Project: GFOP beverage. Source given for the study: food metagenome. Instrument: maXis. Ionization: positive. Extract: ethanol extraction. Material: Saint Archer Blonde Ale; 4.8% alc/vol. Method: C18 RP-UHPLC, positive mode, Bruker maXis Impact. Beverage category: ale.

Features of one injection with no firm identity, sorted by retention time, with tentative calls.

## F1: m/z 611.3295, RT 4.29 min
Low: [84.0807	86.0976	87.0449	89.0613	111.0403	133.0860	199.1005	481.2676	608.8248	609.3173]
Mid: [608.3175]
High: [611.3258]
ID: By mass alone: 133.0860 C6H13O3+, 84.0807 C5H10N+. No formula scored well. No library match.

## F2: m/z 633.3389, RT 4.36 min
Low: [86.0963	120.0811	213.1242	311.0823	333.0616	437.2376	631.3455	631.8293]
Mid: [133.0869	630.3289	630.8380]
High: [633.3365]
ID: By mass alone: 120.0811 C8H10N+, 86.0963 C5H12N+. No formula scored well. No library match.

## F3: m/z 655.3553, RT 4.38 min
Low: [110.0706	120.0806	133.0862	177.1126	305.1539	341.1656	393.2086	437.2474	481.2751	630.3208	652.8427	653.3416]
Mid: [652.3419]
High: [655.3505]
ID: By mass alone: 133.0862 C6H13O3+, 120.0806 C8H10N+. No formula scored well. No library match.

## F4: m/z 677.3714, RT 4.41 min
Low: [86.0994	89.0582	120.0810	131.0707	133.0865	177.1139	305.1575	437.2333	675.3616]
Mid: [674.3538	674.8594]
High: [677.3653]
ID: By mass alone: 133.0865 C6H13O3+, 131.0707 C6H11O3+, 120.0810 C8H10N+. No formula scored well. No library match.

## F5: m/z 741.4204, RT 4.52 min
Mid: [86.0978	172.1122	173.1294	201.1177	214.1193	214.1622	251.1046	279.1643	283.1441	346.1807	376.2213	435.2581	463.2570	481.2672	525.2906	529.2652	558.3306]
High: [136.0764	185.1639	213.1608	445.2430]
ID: By mass alone: 172.1122 C12H14N+, 136.0764 C8H10NO+. No formula scored well. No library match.

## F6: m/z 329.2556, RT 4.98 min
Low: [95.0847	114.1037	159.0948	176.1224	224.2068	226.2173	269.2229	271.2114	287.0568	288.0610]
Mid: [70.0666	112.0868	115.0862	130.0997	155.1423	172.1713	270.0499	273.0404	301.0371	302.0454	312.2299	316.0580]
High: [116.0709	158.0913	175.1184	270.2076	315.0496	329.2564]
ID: C16H33N4O3+; most likely C16H32N4O3 as [M+H]+. No structure assigned.

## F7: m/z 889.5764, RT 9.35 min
Low: [267.2679 [C18H35O+]	289.2508	341.3056 [C21H41O3+]	342.3062	603.5384	631.5537]
Mid: [283.0174]
High: [629.5516 [C41H73O4+]	630.5542]
ID: A weak lead: PI 38:3, C47H85O13P, [M+H]+. Confidence 0.57.

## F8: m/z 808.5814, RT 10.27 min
Low: [185.0777	604.5403	629.5521 [C41H73O4+ (C3H11NNaO4P lost)]]
Mid: [207.9997	603.5341	625.5135	626.5182	749.5102 [C41H75NaO8P+ (C3H9N lost)]	750.5142]
High: [146.9816 [C2H5NaO4P+]	184.0742	808.5803 [C44H84NNaO8P+ (precursor)]]
ID: Ion formula probably C44H84NNaO8P+. This ion alone may not settle the call. Confidence 0.58.

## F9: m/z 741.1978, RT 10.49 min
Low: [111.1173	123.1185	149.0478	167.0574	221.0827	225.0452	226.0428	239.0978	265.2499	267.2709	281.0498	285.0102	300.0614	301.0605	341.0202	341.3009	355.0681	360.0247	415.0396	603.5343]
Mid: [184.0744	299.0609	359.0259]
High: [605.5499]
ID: Reads as siloxane background ion. This scan alone may not settle the call. Confidence 0.93.
